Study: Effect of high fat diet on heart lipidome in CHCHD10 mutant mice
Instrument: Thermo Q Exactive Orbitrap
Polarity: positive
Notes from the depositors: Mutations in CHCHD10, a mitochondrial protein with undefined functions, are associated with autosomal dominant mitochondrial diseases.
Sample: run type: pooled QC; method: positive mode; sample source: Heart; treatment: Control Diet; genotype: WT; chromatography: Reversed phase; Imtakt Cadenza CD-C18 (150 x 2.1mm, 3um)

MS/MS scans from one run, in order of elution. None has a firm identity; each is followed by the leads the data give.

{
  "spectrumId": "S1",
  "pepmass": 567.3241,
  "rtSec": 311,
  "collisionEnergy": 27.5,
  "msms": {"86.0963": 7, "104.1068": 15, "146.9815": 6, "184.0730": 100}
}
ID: Composition C28H50NNaO7P+; not identified further. Class: Glycerophospholipids. What was isolated is the M+1 isotope of that ion.

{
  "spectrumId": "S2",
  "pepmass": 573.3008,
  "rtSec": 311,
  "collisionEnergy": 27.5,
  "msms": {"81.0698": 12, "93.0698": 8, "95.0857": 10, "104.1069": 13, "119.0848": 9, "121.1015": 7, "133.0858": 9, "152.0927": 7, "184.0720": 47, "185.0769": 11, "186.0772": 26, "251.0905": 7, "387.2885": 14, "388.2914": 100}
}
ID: By mass alone: 152.0927 C6H10N5+, 133.0858 C6H13O3+, 121.1015 C9H13+, 119.0848 C9H11+, 104.1069 C5H14NO+, 95.0857 C7H11+, 93.0698 C7H9+, 81.0698 C6H9+. No confident formula. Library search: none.

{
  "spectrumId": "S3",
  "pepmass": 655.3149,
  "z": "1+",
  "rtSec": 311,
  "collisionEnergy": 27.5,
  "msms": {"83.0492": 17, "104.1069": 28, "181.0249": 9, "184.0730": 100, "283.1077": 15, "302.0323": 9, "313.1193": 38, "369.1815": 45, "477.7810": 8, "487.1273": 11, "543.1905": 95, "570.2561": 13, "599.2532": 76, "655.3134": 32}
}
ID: Precursor loses C4H8 to 599.2532. By mass alone: 104.1069 C5H14NO+, 83.0492 C5H7O+. Commonly read as 104.1069 (choline), though other structures fit. No confident formula. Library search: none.
